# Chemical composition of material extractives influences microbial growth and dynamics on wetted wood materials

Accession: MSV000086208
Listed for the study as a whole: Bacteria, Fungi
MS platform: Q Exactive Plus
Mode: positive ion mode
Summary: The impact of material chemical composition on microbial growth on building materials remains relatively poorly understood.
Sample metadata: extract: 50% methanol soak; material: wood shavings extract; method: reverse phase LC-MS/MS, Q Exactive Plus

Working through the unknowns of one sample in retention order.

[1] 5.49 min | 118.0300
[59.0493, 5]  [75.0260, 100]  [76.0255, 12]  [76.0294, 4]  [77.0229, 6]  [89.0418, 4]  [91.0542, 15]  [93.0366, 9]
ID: Fragment formulas: 75.0260 C3H7S+, 59.0493 C3H7O+. Best ion formula, uncertain: C4H8NOS+. (p = 0.84)

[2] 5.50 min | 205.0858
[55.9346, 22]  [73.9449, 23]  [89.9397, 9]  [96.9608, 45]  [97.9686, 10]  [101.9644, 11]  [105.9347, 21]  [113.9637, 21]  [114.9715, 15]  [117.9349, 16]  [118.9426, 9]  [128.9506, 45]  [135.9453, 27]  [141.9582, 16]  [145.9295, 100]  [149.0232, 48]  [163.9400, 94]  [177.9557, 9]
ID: Best ion formula, uncertain: C12H13O3+. Much of the strong signal is not assigned to this ion.

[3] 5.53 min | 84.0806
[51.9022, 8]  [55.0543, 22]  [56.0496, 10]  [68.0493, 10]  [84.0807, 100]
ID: C5H10N+; most likely C5H9N as [M+H]+. No structure assigned. (p = 0.87).
Possible structures for C5H9N [M+H]+ (probability): 1,2,3,6-Tetrahydropyridine, C1=CCNCC1 30%; 1-Piperideine, C1=NCCCC1 12%; 2-ethylidene-1-methylaziridine, CC=C1CN1C 12%; 2-ethyl-1-methylazirine, CCC1=CN1C 7%; other 39%

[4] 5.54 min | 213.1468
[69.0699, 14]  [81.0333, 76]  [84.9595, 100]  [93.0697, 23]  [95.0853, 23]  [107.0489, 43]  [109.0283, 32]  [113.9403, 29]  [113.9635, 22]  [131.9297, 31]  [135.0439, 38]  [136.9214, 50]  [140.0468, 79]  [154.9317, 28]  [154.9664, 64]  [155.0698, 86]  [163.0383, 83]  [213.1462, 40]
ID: Best ion formula, uncertain: C10H22NaO3+. This ion alone may not settle the call. Much of the strong signal is not assigned to this ion.

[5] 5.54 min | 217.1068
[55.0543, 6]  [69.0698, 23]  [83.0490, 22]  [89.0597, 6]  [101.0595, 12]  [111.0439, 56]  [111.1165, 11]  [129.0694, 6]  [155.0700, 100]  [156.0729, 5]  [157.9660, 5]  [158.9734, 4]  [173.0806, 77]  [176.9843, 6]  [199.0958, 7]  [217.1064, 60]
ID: Tentatively Lactone G (AA-DEG), O=C1CCCCC(=O)OCCOCCO1 (C10H16O5, [M+H]+). (p = 0.61).
Possible structures for C10H16O5 [M+H]+ (probability): Lactone G (AA-DEG), O=C1CCCCC(=O)OCCOCCO1 61%; other 39%

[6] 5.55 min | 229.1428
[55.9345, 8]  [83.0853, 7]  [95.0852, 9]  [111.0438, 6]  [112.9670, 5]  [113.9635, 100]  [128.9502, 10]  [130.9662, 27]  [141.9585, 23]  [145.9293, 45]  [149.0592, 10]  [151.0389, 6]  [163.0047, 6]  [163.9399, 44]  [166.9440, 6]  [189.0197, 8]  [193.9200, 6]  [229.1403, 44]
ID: Best ion formula, uncertain: C12H21O4+. This spectrum alone may not be enough to confirm it. Much of the strong signal is not assigned to this ion.

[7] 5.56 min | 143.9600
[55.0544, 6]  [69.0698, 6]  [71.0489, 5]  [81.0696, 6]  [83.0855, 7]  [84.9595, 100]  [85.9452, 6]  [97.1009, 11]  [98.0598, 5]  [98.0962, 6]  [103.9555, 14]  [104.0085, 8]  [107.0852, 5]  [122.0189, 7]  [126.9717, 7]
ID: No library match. No formula scored well.

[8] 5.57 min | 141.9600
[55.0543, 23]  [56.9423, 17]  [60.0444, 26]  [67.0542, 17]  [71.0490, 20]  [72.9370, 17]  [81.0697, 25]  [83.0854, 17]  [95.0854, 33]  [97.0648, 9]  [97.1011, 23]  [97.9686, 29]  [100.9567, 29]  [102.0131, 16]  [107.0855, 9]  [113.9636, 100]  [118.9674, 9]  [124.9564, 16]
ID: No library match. No formula scored well.

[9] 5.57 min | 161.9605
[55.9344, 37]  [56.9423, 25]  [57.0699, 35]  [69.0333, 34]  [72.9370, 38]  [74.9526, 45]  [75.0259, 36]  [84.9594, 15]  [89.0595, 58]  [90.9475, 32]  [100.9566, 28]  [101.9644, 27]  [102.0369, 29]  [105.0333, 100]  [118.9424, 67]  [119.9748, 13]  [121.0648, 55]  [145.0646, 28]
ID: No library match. No formula scored well.

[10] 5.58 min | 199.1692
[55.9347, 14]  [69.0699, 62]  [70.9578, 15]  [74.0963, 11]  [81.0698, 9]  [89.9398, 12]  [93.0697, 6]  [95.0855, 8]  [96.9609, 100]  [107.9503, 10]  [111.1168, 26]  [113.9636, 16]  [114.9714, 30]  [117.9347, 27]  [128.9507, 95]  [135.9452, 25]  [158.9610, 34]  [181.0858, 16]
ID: Fragment formulas: 111.1168 C8H15+, 95.0855 C7H11+, 81.0698 C6H9+, 69.0699 C5H9+. C12H23O2+; most likely C12H22O2 as [M+H]+. No structure assigned. Much of the strong signal is not assigned to this ion.

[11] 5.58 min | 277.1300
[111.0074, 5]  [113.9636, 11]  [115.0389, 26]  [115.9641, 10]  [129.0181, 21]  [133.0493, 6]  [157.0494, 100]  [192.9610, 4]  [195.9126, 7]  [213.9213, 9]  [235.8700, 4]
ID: Tentatively Triethyl citrate, CCOC(=O)CC(O)(CC(=O)OCC)C(=O)OCC (C12H20O7, [M+H]+). (p = 0.61).
Possible structures for C12H20O7 [M+H]+ (probability): Triethyl citrate, CCOC(=O)CC(O)(CC(=O)OCC)C(=O)OCC 61%; triethyl 1-hydroxypropane-1,2,3-tricarboxylate, CCOC(=O)CC(C(=O)OCC)C(O)C(=O)OCC 3%; 2,5-diethoxy-3-ethoxycarbonyl-5-oxopentanoic acid, CCOC(=O)CC(C(=O)OCC)C(OCC)C(=O)O 3%; other 33%

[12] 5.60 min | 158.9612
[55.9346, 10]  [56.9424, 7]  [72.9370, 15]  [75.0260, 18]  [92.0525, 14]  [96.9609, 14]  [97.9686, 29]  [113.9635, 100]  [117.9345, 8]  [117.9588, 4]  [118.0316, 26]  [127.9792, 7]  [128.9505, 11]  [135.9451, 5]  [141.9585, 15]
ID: Reads as inorganic or metal-containing ion. (p = 0.80)

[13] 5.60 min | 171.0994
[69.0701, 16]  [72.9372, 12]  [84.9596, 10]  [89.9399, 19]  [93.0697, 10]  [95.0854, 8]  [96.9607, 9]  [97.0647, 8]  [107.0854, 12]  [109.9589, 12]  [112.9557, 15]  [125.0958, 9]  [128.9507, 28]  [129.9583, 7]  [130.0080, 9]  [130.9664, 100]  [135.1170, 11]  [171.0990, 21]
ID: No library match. No formula scored well. By mass alone: 93.0697 C7H9+.

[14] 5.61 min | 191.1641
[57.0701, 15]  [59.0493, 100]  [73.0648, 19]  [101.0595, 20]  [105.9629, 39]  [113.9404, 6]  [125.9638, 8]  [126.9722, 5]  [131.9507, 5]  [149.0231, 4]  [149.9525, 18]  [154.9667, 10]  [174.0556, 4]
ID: C10H23O3+; most likely C10H22O3 as [M+H]+. No structure assigned. Likely class: Organooxygen compounds. (p = 0.82).
Possible structures for C10H22O3 [M+H]+ (probability): 1-(1-butoxypropan-2-yloxy)propan-2-ol, CCCCOCC(C)OCC(C)O 18%; 2-(2-butoxypropoxy)propan-1-ol, CCCCOC(C)COC(C)CO 5%; other 77%

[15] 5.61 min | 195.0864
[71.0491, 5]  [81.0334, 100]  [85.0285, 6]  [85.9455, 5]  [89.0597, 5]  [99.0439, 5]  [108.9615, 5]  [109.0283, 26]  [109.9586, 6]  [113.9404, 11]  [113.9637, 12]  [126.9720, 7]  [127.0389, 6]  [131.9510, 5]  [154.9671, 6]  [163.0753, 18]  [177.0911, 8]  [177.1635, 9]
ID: Peaks explained: 127.0389 C6H7O3+, 109.0283 C6H5O2+, 81.0334 C5H5O+. Tentatively Quebrachitol, COC1C(O)C(O)C(O)C(O)C1O or a related isomer (C7H14O6, [M+H]+). Likely class: Organooxygen compounds. (p = 0.50).
Possible structures for C7H14O6 [M+H]+ (probability): Quebrachitol, COC1C(O)C(O)C(O)C(O)C1O 21%; other 79%

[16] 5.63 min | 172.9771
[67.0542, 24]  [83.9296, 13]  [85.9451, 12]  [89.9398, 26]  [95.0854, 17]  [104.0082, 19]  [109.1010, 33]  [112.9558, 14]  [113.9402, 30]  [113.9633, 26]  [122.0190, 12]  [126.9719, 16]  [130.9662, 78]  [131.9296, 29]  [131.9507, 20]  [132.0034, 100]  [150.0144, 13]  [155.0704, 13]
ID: Probably not a sample metabolite as such: iron adduct ion, FeC4H7NO3+. (p = 0.96)

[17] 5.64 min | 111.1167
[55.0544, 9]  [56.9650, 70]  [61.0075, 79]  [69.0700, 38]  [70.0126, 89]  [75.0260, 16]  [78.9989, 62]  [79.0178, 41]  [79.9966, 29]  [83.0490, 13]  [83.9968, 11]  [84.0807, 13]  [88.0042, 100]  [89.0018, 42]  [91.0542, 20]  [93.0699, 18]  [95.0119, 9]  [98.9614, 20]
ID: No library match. No formula scored well. Neutral losses: C3H6 to 69.0700. By mass alone: 69.0700 C5H9+, 55.0544 C4H7+.

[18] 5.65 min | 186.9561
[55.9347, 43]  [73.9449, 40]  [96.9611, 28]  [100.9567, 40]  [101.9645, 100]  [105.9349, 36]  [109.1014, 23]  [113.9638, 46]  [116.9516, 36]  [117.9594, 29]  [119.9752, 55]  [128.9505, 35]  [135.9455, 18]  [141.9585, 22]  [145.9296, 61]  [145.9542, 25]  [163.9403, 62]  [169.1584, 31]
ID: Reads as inorganic or metal-containing ion. (p = 0.80)

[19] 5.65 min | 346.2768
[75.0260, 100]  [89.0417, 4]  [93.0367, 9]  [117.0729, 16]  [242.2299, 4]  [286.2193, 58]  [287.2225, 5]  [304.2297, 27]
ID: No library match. Tentative formulas, best first: C19H40NO2S+ (85% of fragment height). The first would be C19H39NO2S as [M+H]+. Neutral losses: C3H6 to 304.2297.

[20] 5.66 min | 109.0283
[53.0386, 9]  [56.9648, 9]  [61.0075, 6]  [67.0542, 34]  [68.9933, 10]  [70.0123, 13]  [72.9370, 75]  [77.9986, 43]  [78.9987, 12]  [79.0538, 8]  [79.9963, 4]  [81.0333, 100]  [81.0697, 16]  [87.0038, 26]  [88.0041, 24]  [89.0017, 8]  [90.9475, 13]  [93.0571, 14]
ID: Ion formula C6H5O2+; adduct and structure open. May be an in-source fragment. Much of the strong signal is not assigned to this ion.

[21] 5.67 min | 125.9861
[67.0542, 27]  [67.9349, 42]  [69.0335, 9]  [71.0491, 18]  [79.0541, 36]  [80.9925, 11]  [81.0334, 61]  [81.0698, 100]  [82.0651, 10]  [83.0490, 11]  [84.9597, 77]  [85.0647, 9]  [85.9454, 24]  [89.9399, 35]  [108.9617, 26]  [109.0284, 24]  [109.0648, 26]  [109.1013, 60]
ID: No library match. No formula scored well.

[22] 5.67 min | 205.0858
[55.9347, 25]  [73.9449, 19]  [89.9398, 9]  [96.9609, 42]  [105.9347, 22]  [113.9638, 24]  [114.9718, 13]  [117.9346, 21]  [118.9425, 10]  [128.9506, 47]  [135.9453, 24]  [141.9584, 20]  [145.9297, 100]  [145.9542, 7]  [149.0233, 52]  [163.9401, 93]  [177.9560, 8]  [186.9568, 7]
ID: Best ion formula, uncertain: C12H13O3+. Much of the strong signal is not assigned to this ion.

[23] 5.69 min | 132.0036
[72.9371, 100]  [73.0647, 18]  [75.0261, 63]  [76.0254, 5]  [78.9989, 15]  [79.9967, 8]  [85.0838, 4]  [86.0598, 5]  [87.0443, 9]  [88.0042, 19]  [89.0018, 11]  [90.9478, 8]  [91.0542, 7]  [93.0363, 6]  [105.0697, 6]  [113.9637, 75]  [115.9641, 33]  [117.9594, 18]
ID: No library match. No formula scored well.

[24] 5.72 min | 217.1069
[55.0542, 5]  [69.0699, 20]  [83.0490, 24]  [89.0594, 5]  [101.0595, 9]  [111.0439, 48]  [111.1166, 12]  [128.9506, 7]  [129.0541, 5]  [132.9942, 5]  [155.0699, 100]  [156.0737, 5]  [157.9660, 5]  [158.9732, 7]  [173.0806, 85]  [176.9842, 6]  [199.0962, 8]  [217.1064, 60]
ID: Tentatively Lactone G (AA-DEG), O=C1CCCCC(=O)OCCOCCO1 (C10H16O5, [M+H]+). (p = 0.60).
Possible structures for C10H16O5 [M+H]+ (probability): Lactone G (AA-DEG), O=C1CCCCC(=O)OCCOCCO1 60%; other 40%

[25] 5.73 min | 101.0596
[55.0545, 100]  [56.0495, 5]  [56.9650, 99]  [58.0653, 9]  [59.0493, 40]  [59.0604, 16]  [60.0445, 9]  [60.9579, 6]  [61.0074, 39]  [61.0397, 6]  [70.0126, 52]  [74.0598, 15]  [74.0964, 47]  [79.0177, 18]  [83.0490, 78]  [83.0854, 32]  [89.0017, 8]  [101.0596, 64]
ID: Fragment formulas: 83.0490 C5H7O+, 59.0493 C3H7O+, 55.0545 C4H7+. Ion formula C5H9O2+; adduct and structure open. May be an in-source fragment.
